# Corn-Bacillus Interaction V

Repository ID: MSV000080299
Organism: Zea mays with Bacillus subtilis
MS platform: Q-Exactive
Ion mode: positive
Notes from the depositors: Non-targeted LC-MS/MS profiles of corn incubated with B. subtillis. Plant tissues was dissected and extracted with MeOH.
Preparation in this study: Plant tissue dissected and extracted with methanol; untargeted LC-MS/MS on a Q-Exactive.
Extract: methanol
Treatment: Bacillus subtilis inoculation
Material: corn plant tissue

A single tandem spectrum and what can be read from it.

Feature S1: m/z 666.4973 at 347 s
{"x": [277.2159, 309.2418, 81.0701, 275.1996, 95.0857, 307.2260, 109.1013, 121.1016, 107.0858, 165.1275, 505.3881, 89.0598, 85.1015, 93.0700, 293.2108, 163.1120, 119.0869, 145.1030], "rel": [100, 44, 36, 35, 34, 30, 28, 27, 24, 23, 22, 21, 21, 21, 20, 19, 17, 17], "ion": ["C18H29O2+", "C19H33O3+", "C6H9+", "C18H27O2+", "C7H11+", "C19H31O3+", "C8H13+", "C9H13+", "C8H11+", "C11H17O+", "C31H53O5+ loss of C7H15NO3", "", "C6H13+", "C7H9+", "C18H29O3+", "C11H15O+", "", ""]}
Result: C38H68NO8+; most likely C38H64O8 as [M+NH4]+. No structure assigned. A better scan would help confirm this.
